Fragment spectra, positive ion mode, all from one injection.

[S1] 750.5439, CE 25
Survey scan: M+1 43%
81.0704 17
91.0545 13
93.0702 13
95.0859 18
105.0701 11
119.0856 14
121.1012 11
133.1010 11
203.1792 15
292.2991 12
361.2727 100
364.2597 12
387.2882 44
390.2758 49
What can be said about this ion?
Composition C43H77NO7P+; not identified further. Class: Glycerophospholipids. Estimated probability 1.00. RT = 9.7 min.
Peak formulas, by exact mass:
  m/z 390.2758 C24H38O4+•
  m/z 203.1792 C15H23+
  m/z 133.1010 C10H13+
  m/z 121.1012 C9H13+
  m/z 119.0856 C9H11+
  m/z 105.0701 C8H9+
  m/z 95.0859 C7H11+
  m/z 93.0702 C7H9+
  m/z 91.0545 C7H7+
  m/z 81.0704 C6H9+

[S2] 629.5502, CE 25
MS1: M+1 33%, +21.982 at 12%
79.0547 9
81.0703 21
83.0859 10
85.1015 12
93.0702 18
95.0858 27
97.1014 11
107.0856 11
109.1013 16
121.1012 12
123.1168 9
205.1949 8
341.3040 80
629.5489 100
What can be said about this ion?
Tentative composition C41H73O4+. Estimated probability 0.74. RT = 9.4 min.
Peak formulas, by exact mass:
  m/z 629.5489 C41H73O4+ (precursor)
  m/z 205.1949 C15H25+
  m/z 123.1168 C9H15+
  m/z 121.1012 C9H13+
  m/z 109.1013 C8H13+
  m/z 107.0856 C8H11+
  m/z 97.1014 C7H13+
  m/z 95.0858 C7H11+
  m/z 93.0702 C7H9+
  m/z 85.1015 C6H13+
  m/z 83.0859 C6H11+
  m/z 81.0703 C6H9+
  m/z 79.0547 C6H7+

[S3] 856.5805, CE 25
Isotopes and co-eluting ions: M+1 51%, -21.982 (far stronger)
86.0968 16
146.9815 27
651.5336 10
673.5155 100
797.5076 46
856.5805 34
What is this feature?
A weak lead: PC 40:6, C48H84NO8P, [M+Na]+. Estimated probability 0.61. RT = 9.6 min.
Peak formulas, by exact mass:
  m/z 856.5805 C48H84NNaO8P+ (precursor)
  m/z 797.5076 C45H75NaO8P+ loss of C3H9N
  m/z 146.9815 C2H5NaO4P+
  m/z 86.0968 C5H12N+

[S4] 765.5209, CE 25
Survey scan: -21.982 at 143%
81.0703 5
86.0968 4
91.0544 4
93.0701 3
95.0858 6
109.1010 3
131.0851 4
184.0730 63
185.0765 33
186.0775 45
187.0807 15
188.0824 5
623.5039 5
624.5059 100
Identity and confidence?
Composition C43H75NO8P+; not identified further. Class: Glycerophospholipids. The selected precursor is its M+1 isotope peak. Estimated probability 0.93. RT = 9.7 min

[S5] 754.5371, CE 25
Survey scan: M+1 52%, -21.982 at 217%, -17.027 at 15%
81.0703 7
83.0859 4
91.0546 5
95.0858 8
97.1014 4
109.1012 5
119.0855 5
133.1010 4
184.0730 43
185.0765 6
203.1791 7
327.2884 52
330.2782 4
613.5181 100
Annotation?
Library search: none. Formula: undetermined. By mass alone: 119.0855 C9H11+, 109.1012 C8H13+, 95.0858 C7H11+, 81.0703 C6H9+. RT = 9.3 min

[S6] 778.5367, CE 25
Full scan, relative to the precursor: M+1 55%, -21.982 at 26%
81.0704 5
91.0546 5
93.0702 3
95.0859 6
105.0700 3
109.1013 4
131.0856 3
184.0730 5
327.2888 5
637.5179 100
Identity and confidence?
Composition C44H77NO8P+; not identified further. RT = 9.3 min

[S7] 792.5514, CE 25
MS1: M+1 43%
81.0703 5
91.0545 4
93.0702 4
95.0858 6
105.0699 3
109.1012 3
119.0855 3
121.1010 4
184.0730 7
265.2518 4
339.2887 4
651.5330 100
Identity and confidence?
Composition C45H79NO8P+; not identified further. RT = 9.5 min

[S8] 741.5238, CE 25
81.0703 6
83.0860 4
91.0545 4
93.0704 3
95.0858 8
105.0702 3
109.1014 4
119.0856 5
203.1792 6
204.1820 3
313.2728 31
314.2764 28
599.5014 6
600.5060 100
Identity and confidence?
Composition C41H75NO8P+; not identified further. Class: Glycerophospholipids. The selected precursor is its M+1 isotope peak. Estimated probability 0.96. RT = 9.5 min

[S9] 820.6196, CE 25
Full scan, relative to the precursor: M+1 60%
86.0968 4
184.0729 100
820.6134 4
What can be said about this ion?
Likely formula C48H86NO7P ([M+H]+, ion C48H87NO7P+). Class: Glycerophospholipids. Estimated probability 0.88. RT = 9.4 min.
Peak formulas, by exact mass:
  m/z 184.0729 C5H15NO4P+
  m/z 86.0968 C5H12N+

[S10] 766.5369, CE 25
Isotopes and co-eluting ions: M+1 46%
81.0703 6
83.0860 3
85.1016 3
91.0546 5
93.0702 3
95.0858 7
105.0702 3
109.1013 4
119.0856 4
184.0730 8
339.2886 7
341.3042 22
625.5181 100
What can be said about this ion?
Composition C43H77NO8P+; not identified further. RT = 9.4 min

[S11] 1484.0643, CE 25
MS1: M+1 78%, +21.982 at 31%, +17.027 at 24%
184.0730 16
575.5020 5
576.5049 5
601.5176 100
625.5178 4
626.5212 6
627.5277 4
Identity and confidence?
Composition C82H153N2O16P2+; not identified further. Another ion of the same compound would help confirm this. Much of the strong signal is not assigned to this ion. RT = 9.3 min

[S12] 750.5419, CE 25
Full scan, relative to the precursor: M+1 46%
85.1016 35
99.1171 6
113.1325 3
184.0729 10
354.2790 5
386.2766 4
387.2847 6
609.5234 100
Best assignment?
Composition C43H77NO7P+; not identified further. RT = 9.3 min

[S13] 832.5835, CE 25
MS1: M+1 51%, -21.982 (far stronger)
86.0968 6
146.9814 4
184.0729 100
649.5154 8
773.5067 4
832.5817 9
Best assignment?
Tentative composition C46H84NNaO8P+. Class: Glycerophospholipids. Another ion of the same compound would help confirm this. Estimated probability 0.90. RT = 9.5 min.
Peak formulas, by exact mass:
  m/z 832.5817 C46H84NNaO8P+ (precursor)
  m/z 86.0968 C5H12N+

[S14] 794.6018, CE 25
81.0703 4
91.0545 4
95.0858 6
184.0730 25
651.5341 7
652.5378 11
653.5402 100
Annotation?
Likely formula C46H84NO7P ([M+H]+, ion C46H85NO7P+). Class: Glycerophospholipids. A better scan would help confirm this. Estimated probability 0.77. The spectrum may be mixed. RT = 9.7 min.
Peak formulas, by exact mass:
  m/z 653.5402 C42H71NO4+•
  m/z 184.0730 C5H15NO4P+
  m/z 95.0858 C7H11+
  m/z 81.0703 C6H9+

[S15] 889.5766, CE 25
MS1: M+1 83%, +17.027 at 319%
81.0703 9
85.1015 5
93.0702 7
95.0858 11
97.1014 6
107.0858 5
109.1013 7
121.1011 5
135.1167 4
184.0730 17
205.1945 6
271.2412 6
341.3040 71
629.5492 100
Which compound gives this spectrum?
A weak lead: PI 38:3, C47H85O13P, [M+H]+. Estimated probability 0.52. RT = 9.4 min.
Peak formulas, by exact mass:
  m/z 629.5492 C41H73O4+
  m/z 184.0730 C9H12O4+•
  m/z 135.1167 C10H15+
  m/z 121.1011 C9H13+
  m/z 109.1013 C8H13+
  m/z 107.0858 C8H11+
  m/z 97.1014 C7H13+
  m/z 95.0858 C7H11+
  m/z 93.0702 C7H9+
  m/z 85.1015 C6H13+
  m/z 81.0703 C6H9+

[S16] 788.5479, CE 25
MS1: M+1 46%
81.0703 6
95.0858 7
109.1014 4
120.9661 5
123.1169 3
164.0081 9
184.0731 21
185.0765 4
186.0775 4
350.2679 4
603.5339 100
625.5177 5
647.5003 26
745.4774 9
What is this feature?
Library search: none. Formula: undetermined. By mass alone: 95.0858 C7H11+, 81.0703 C6H9+. RT = 9.4 min

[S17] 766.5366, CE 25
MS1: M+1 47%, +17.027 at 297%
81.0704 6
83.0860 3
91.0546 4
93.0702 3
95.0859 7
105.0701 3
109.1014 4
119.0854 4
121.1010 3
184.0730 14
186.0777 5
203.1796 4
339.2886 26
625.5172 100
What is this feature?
Composition C43H77NO8P+; not identified further. RT = 9.7 min

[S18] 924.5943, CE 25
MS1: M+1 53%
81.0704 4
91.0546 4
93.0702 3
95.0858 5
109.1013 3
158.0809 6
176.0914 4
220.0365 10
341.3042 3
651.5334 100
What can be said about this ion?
Tentative composition C50H87NO12P+. Estimated probability 0.58. RT = 9.7 min.
Peak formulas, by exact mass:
  m/z 220.0365 C7H11NO5P+
  m/z 158.0809 C7H12NO3+
  m/z 95.0858 C7H11+
  m/z 81.0704 C6H9+

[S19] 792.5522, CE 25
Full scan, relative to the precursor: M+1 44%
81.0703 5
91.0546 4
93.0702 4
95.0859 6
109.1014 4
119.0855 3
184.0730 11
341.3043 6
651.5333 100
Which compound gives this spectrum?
Composition C45H79NO8P+; not identified further. RT = 9.7 min

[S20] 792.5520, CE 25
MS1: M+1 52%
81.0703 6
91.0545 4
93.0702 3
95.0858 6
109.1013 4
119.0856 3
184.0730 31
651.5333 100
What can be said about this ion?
Composition C45H79NO8P+; not identified further. RT = 9.6 min

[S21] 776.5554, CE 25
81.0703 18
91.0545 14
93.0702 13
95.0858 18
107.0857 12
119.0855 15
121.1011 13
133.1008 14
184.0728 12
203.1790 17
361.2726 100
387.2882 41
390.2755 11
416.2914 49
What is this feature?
Composition C45H79NO7P+; not identified further. Class: Glycerophospholipids. Estimated probability 0.97. RT = 9.7 min.
Peak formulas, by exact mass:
  m/z 416.2914 C26H40O4+•
  m/z 390.2755 C24H38O4+•
  m/z 203.1790 C15H23+
  m/z 184.0728 C5H15NO4P+
  m/z 133.1008 C10H13+
  m/z 121.1011 C9H13+
  m/z 119.0855 C9H11+
  m/z 107.0857 C8H11+
  m/z 95.0858 C7H11+
  m/z 93.0702 C7H9+
  m/z 91.0545 C7H7+
  m/z 81.0703 C6H9+

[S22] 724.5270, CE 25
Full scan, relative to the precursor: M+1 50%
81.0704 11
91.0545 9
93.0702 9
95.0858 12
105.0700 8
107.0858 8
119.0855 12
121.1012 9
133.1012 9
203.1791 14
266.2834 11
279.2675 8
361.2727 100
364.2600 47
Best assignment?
Composition C41H75NO7P+; not identified further. RT = 9.3 min

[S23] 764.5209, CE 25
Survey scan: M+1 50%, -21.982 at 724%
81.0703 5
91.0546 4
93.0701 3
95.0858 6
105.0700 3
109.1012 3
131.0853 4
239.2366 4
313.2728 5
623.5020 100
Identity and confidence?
Composition C43H75NO8P+; not identified further. RT = 9.4 min

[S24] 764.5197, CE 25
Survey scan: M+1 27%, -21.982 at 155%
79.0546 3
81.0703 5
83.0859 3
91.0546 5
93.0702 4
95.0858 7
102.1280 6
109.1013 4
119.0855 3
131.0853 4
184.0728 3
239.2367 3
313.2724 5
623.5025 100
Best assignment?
Tentative composition C43H75NO8P+. A better scan would help confirm this. RT = 9.6 min

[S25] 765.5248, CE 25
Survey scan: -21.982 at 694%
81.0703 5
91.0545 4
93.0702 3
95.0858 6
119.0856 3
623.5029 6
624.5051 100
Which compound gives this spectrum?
Composition C43H75NO8P+; not identified further. Class: Glycerophospholipids. The selected precursor is its M+1 isotope peak. Estimated probability 0.96. RT = 9.5 min

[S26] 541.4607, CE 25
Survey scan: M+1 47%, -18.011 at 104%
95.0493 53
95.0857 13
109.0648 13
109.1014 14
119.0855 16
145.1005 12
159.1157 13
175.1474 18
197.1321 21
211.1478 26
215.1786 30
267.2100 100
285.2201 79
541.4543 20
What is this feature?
Composition C36H61O3+; not identified further. RT = 9.4 min

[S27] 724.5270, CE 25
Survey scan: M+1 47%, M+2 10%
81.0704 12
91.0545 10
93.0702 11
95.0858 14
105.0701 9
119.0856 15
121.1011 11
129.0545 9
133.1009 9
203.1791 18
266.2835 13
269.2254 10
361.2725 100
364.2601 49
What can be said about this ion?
Composition C41H75NO7P+; not identified further. Class: Glycerophospholipids. Estimated probability 1.00. RT = 9.6 min.
Peak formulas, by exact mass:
  m/z 364.2601 C22H36O4+•
  m/z 203.1791 C15H23+
  m/z 133.1009 C10H13+
  m/z 129.0545 C6H9O3+
  m/z 121.1011 C9H13+
  m/z 119.0856 C9H11+
  m/z 105.0701 C8H9+
  m/z 95.0858 C7H11+
  m/z 93.0702 C7H9+
  m/z 91.0545 C7H7+
  m/z 81.0704 C6H9+

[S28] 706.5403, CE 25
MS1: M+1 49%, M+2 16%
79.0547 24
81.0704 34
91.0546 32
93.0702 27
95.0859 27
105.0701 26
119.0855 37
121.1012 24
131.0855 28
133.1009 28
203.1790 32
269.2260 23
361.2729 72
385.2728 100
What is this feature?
Tentative composition C45H72NO5+. RT = 9.4 min.
Peak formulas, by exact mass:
  m/z 385.2728 C25H37O3+
  m/z 361.2729 C23H37O3+
  m/z 269.2260 C20H29+
  m/z 203.1790 C15H23+
  m/z 133.1009 C10H13+
  m/z 131.0855 C10H11+
  m/z 121.1012 C9H13+
  m/z 119.0855 C9H11+
  m/z 105.0701 C8H9+
  m/z 95.0859 C7H11+
  m/z 93.0702 C7H9+
  m/z 91.0546 C7H7+
  m/z 81.0704 C6H9+
  m/z 79.0547 C6H7+

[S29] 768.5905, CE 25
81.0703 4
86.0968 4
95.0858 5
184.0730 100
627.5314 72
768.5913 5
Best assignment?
Tentative composition C44H83NO7P+. Estimated probability 0.89. The spectrum may be mixed. RT = 9.5 min.
Peak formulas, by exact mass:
  m/z 768.5913 C44H83NO7P+ (precursor)
  m/z 184.0730 C5H15NO4P+
  m/z 95.0858 C7H11+

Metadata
Organism: Mus musculus
MS platform: Thermo Q Exactive Plus Orbitrap
Time: 3 h NAC
Treatment: 24 h fasting then N-acetylcysteine
Genotype: wild type
Method: positive mode, reversed phase C18
Material: liver
This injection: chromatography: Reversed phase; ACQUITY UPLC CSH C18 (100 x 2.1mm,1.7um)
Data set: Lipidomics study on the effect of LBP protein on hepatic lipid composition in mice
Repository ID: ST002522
